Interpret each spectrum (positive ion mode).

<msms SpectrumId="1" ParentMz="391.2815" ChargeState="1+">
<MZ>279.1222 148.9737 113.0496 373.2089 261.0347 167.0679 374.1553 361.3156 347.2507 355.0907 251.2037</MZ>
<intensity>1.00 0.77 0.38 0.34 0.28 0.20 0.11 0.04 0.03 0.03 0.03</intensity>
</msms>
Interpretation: Ion formula probably C24H39O4+. This scan alone may not settle the call. Some main peaks are unassigned, so the spectrum may be mixed. Eluted at 4.2 min.

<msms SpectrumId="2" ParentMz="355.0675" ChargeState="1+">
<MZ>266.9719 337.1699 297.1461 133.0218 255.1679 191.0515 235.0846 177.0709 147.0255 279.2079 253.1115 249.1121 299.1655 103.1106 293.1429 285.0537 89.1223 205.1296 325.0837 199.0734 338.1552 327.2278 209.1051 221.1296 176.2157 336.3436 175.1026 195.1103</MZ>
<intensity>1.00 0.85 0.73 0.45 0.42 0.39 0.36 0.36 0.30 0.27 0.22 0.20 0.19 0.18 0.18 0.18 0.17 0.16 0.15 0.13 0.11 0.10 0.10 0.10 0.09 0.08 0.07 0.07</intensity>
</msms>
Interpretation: Likely siloxane background ion. This scan alone may not settle the call. Confidence 0.93. Eluted at 4.3 min.

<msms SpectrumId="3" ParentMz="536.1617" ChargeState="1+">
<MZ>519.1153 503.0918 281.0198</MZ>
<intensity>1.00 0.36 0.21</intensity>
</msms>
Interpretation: Likely siloxane background ion. This scan alone may not settle the call. Confidence 0.93. Eluted at 4.4 min.

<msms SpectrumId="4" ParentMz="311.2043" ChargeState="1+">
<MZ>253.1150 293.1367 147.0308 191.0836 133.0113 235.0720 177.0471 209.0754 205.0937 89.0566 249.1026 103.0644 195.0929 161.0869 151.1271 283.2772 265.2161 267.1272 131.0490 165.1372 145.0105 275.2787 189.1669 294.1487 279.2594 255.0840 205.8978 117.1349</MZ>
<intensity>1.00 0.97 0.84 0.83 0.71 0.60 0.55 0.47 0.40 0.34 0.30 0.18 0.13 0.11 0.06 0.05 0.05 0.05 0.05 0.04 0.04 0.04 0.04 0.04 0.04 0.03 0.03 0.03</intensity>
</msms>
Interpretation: Ion formula probably C14H31O7+. This scan alone may not settle the call. Some main peaks are unassigned, so the spectrum may be mixed. Eluted at 4.4 min.

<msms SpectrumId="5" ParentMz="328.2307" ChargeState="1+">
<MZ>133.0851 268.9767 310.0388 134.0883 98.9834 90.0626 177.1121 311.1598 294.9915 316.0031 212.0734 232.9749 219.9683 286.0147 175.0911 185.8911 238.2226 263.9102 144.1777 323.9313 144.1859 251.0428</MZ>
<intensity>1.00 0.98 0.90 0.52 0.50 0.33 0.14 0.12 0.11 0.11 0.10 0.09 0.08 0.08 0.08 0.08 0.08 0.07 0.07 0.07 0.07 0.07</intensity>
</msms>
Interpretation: Ion formula probably C14H34NO7+. This ion alone may not settle the call. Eluted at 4.4 min.

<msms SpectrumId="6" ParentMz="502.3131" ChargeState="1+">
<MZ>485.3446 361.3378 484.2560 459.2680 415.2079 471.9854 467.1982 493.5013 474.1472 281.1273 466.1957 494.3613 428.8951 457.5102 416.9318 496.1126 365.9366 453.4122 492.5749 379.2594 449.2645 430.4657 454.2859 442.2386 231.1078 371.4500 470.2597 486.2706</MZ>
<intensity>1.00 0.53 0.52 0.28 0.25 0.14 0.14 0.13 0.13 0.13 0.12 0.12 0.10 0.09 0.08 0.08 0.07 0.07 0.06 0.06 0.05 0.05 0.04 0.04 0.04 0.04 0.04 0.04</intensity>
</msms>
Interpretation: Ion formula probably C29H44NO6+. This scan alone may not settle the call. Some main peaks are unassigned, so the spectrum may be mixed. Eluted at 4.5 min.

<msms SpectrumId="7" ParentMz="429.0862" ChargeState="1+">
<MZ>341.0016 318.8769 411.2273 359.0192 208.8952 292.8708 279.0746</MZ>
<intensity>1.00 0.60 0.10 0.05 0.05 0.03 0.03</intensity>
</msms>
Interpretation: Likely siloxane background ion. This scan alone may not settle the call. Confidence 0.93. Eluted at 4.6 min.

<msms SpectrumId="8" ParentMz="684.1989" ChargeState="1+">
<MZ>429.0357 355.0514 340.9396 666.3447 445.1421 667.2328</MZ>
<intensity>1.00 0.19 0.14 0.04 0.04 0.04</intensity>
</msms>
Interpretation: Likely siloxane background ion. This scan alone may not settle the call. Confidence 0.93. Eluted at 4.6 min.

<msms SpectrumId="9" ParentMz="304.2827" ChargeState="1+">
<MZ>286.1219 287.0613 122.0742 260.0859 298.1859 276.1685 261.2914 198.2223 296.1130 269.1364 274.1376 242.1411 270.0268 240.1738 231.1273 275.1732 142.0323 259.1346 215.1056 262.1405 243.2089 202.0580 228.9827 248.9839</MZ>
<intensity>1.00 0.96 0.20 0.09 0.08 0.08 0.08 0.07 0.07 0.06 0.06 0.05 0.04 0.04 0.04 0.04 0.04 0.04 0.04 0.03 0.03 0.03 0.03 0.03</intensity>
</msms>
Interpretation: Ion formula C17H38NO3+; adduct and structure open. This scan alone may not settle the call. Some main peaks are unassigned, so the spectrum may be mixed. Eluted at 4.7 min.

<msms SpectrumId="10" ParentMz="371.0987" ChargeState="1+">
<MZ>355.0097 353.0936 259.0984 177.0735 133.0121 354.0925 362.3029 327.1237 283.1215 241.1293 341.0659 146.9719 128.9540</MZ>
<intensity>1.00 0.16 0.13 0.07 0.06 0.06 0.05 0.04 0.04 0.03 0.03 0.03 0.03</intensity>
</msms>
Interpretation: Likely siloxane background ion. This scan alone may not settle the call. Confidence 0.93. Eluted at 4.7 min.

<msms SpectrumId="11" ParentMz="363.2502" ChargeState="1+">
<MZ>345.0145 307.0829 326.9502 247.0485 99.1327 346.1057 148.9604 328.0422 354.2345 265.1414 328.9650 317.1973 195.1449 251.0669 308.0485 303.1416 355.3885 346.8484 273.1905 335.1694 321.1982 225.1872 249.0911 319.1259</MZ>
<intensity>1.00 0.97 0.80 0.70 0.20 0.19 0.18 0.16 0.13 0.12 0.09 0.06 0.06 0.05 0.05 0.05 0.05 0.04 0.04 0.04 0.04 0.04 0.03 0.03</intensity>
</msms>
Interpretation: Ion formula probably C22H35O4+. Some main peaks are unassigned, so the spectrum may be mixed. Eluted at 4.8 min.

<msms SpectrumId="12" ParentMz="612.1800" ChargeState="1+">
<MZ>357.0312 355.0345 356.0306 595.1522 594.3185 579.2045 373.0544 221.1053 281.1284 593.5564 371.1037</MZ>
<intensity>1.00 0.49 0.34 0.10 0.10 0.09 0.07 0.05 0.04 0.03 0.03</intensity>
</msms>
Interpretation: Likely siloxane background ion. This scan alone may not settle the call. Confidence 0.93. Eluted at 4.9 min.

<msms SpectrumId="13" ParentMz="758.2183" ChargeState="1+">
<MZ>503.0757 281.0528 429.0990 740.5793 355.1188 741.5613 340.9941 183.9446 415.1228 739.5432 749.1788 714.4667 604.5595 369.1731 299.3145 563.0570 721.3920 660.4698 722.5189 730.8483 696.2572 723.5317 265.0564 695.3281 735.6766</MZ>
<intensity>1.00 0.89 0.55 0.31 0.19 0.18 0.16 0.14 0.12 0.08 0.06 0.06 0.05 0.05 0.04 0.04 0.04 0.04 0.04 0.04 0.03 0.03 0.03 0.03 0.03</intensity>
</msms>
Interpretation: Likely siloxane background ion. This scan alone may not settle the call. Confidence 0.93. Eluted at 5.0 min.

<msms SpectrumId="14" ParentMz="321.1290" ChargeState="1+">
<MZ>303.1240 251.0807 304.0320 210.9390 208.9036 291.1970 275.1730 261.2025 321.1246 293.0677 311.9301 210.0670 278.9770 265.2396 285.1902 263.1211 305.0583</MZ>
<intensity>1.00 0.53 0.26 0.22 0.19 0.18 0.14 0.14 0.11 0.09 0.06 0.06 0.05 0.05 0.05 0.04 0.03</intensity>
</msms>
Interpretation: Ion formula probably C15H22NaO6+. This scan alone may not settle the call. Some main peaks are unassigned, so the spectrum may be mixed. Eluted at 5.1 min.

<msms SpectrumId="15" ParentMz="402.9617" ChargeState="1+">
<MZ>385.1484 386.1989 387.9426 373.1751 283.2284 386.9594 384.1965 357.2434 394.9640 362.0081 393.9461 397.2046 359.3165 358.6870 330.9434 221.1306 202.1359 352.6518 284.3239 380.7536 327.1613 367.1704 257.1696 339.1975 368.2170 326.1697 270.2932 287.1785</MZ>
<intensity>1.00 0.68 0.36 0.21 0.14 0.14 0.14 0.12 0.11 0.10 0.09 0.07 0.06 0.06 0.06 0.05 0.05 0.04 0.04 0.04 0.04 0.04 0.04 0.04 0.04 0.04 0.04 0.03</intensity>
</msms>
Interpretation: Likely inorganic or metal-containing ion. This scan alone may not settle the call. Confidence 0.55. Eluted at 5.1 min.

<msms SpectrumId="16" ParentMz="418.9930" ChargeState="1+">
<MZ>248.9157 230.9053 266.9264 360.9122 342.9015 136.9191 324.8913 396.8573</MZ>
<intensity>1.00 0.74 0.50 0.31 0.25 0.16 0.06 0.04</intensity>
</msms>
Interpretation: Likely inorganic or metal-containing ion. Confidence 0.80. Eluted at 5.2 min.

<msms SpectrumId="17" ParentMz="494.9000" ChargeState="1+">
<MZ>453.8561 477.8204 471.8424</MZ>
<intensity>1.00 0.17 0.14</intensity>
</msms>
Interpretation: Likely inorganic or metal-containing ion. Confidence 0.80. Eluted at 5.2 min.

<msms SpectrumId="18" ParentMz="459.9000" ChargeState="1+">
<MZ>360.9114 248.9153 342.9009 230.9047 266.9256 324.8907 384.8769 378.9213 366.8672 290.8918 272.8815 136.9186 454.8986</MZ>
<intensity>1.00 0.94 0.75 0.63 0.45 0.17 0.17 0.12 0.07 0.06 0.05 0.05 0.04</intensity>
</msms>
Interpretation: Likely inorganic or metal-containing ion. Confidence 0.80. Eluted at 5.2 min.

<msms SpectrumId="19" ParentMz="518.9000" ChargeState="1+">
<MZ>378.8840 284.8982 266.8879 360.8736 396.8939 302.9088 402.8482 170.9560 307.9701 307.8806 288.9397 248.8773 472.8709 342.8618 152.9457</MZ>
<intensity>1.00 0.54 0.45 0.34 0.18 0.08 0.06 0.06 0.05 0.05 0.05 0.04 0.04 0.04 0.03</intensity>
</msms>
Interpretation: Likely inorganic or metal-containing ion. Confidence 0.80. Eluted at 5.2 min.

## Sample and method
Organism: Homo sapiens
MS platform: LTQ Orbitrap Velos
Preparation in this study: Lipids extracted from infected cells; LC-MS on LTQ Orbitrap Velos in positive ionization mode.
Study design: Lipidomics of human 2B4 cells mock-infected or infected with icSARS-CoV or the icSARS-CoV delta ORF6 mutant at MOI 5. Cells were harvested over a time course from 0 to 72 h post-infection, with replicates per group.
Material: cells
Strain: 2B4
Treatment: icSARS-CoV infection
Method: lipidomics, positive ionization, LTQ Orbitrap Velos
Time: 12 h post-infection
Dose: MOI 5
Title: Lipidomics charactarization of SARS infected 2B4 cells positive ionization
Keywords: proteomics
